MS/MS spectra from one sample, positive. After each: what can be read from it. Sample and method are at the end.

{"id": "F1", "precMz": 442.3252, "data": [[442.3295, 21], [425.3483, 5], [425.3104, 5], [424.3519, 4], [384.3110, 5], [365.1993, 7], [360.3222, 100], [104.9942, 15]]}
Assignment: Ranked ion formulas (unconfirmed): C23H44N3O5+, score 0.14. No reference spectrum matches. It comes off at 4.6 min.

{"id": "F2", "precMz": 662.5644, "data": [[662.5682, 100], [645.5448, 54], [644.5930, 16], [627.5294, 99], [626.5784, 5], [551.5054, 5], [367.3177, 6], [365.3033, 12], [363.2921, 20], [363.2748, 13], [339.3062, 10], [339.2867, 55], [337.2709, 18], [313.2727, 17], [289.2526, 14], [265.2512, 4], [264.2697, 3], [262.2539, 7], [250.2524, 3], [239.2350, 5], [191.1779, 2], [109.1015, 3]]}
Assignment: Ion formula C41H76NO5+; adduct and structure open. It comes off at 8.0 min.

{"id": "F3", "precMz": 868.6784, "data": [[810.5930, 100, "C44H86NNaO8P+ loss of C4H10"], [809.5833, 2], [184.0737, 10]]}
Assignment: A weak lead: PC 40:0, C48H96NO8P, [M+Na]+. It comes off at 6.7 min.

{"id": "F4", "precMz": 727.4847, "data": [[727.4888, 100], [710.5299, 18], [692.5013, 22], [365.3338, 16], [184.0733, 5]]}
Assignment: Best ion formula, uncertain: C42H67N2O8+. This ion alone may not settle the call. It comes off at 3.7 min.

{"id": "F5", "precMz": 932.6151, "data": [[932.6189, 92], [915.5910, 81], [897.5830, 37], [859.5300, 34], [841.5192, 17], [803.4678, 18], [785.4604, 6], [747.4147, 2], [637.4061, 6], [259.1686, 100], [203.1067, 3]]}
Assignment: Precursor loses NH3 to 915.5910, H2O + NH3 to 897.5830. No confident formula. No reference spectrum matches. It comes off at 5.2 min.

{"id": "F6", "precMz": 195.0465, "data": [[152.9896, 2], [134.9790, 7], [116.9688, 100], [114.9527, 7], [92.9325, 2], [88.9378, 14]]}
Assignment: Likely inorganic or metal-containing ion. It comes off at 4.0 min.

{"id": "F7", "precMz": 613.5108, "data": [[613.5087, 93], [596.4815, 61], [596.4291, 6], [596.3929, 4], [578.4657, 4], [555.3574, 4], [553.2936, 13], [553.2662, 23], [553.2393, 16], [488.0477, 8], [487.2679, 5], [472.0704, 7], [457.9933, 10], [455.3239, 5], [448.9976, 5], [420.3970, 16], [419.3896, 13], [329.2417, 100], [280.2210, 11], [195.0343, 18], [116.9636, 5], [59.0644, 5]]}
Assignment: Ranked ion formulas (unconfirmed): C35H69N2O6+, score 0.27. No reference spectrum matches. It comes off at 3.4 min.

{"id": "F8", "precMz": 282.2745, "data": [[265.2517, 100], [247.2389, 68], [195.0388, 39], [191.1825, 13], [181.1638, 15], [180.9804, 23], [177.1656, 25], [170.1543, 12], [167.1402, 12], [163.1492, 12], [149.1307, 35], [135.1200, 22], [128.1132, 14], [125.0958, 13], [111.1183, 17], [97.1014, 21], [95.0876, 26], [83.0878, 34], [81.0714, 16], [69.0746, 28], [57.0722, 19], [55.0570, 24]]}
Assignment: Precursor loses H2O + NH3 to 247.2389. No confident formula. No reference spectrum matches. It comes off at 2.8 min.

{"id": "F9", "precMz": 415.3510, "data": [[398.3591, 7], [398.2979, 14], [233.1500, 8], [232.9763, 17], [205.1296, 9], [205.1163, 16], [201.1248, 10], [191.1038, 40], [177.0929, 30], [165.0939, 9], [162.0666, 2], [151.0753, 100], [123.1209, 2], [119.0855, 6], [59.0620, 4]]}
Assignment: Best ion formula, uncertain: C28H47O2+. This scan alone may not settle the call. It comes off at 5.2 min.

{"id": "F10", "precMz": 354.2869, "data": [[354.2868, 100, "C17H40NO6+ precursor"], [337.3218, 8], [294.0093, 2], [293.9993, 9], [293.0111, 7], [284.2975, 7], [232.9815, 8], [175.1321, 42, "C9H19O3+ loss of C8H21NO3"], [163.1366, 4], [107.0727, 6], [103.0758, 38, "C5H11O2+"], [101.0963, 3, "C6H13O+"], [87.0491, 3], [59.0612, 3], [59.0504, 13, "C3H7O+"], [57.0759, 3], [55.0556, 4, "C4H7+"]]}
Assignment: Likely formula C17H36O6 ([M+NH4]+, ion C17H40NO6+). It comes off at 5.0 min.
Ranked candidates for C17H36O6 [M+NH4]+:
  CCCCOCCOCCOCOCCOCCOCCCC (0.35)
  not listed (0.65)

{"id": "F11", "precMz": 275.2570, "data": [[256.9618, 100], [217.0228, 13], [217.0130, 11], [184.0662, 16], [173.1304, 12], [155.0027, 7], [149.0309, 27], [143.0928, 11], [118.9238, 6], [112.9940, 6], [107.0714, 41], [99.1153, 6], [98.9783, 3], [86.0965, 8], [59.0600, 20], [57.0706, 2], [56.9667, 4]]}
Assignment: Best ion formula, uncertain: C16H35O3+. The call may need more than this one scan. Much of the strong signal is not assigned to this ion. It comes off at 2.0 min.

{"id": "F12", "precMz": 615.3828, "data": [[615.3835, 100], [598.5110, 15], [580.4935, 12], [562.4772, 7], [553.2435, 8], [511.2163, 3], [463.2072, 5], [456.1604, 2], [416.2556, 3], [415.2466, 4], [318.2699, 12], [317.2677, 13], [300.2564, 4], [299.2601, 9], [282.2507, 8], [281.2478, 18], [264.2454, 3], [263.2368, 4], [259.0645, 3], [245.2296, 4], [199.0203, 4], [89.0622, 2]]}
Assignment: Ion formula C34H56NaO8+; adduct and structure open. This ion alone may not settle the call. It comes off at 3.1 min.

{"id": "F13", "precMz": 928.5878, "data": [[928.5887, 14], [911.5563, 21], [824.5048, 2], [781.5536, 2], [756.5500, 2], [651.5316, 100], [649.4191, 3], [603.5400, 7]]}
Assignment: Best ion formula, uncertain: C49H87NO13P+. It comes off at 5.9 min.

{"id": "F14", "precMz": 385.3437, "data": [[385.3449, 100, "C27H45O+ precursor"], [368.3843, 5], [367.3361, 60, "C27H43+ loss of H2O"], [320.1959, 16], [319.1954, 22], [315.3041, 3, "C23H39+ loss of C4H6O"], [259.2396, 4], [255.2128, 7, "C19H27+ loss of C8H18O"], [241.1971, 5, "C18H25+ loss of C9H20O"], [227.1777, 3], [213.1646, 8, "C16H21+ loss of C11H24O"], [203.1760, 4], [193.1952, 3, "C14H25+ loss of C13H20O"], [187.1457, 3], [175.1469, 5, "C13H19+"], [173.1315, 3, "C13H17+"], [161.1303, 3], [159.1171, 10, "C12H15+"], [145.1046, 5], [133.1024, 3, "C10H13+"], [95.0878, 3], [59.0636, 9]]}
Assignment: Likely formula C27H44O ([M+H]+, ion C27H45O+). Likely class: Steroids and steroid derivatives. It comes off at 5.7 min.
Ranked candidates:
  Vitamin D3, C=C1CCC(O)CC1=CC=C1CCCC2(C)C1CCC2C(C)CCCC(C)C as [M+H]+ (0.05)
  Previtamin D3, CC1=C(C=CC2=CCCC3(C)C2CCC3C(C)CCCC(C)C)CC(O)CC1 as [M+H]+ (0.04)
  7alpha-Hydroxycholesterol, CC(C)CCCC(C)C1CCC2C3C(O)C=C4CC(O)CCC4(C)C3CCC12C as [M+H-H2O]+ (0.04)
  not listed (0.87)

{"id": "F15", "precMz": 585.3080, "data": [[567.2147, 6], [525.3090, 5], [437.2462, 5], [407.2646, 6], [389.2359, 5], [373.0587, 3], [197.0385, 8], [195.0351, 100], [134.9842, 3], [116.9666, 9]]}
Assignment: Ranked ion formulas (unconfirmed): C30H51O7P2+, score 0.24. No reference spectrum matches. It comes off at 4.0 min.

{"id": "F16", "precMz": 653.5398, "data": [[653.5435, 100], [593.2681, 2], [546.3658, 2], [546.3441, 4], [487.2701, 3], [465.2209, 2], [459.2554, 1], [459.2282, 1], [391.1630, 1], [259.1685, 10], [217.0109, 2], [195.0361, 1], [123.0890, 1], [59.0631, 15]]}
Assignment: Best ion formula, uncertain: C38H73N2O6+. This ion alone may not settle the call. It comes off at 2.5 min.

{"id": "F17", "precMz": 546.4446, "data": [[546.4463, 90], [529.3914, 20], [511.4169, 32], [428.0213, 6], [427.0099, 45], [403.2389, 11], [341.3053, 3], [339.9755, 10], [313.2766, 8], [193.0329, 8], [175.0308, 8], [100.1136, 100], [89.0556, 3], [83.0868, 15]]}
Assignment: Small ions: 100.1136 C6H14N+, 83.0868 C6H11+. No confident formula. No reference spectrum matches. It comes off at 5.7 min.

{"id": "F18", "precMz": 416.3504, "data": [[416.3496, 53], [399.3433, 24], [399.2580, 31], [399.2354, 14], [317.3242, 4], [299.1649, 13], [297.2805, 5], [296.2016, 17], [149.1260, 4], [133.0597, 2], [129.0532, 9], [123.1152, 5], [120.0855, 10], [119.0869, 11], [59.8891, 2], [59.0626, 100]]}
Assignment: Best ion formula, uncertain: C27H46NO2+. The call may need more than this one scan. It comes off at 2.5 min.

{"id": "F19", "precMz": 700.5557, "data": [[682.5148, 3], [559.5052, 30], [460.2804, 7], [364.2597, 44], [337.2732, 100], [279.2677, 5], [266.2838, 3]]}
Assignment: Ranked ion formulas (unconfirmed): C40H79NO6P+, score 0.26. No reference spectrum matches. It comes off at 6.8 min.

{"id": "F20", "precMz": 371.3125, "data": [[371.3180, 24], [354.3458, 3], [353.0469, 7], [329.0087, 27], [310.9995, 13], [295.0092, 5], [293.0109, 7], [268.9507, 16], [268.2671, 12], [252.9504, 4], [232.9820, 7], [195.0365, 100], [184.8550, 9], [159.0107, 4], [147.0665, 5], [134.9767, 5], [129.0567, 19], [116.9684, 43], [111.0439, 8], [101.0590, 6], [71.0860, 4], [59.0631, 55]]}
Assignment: Ion formula C22H43O4+; adduct and structure open. This scan alone may not settle the call. Much of the strong signal is not assigned to this ion. It comes off at 4.3 min.

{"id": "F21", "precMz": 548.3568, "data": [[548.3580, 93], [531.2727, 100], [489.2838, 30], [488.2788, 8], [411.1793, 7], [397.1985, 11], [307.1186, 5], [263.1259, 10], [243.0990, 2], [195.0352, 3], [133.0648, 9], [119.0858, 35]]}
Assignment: Precursor loses C3H9N to 489.2838. Small ions: 119.0858 C9H11+. No confident formula. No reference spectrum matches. It comes off at 2.6 min.

{"id": "F22", "precMz": 740.5597, "data": [[729.5872, 6], [692.5051, 3], [681.5015, 7], [599.5005, 100], [597.4888, 2], [557.5077, 5], [263.2331, 2], [184.0729, 30, "C5H15NO4P+"]]}
Assignment: Best ion formula, uncertain: C42H79NO7P+. This scan alone may not settle the call. It comes off at 6.1 min.

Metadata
Source: Homo sapiens
Method: positive mode QTOF
Clinical group: bipolar disorder (type I)
Material: fasted plasma
Title: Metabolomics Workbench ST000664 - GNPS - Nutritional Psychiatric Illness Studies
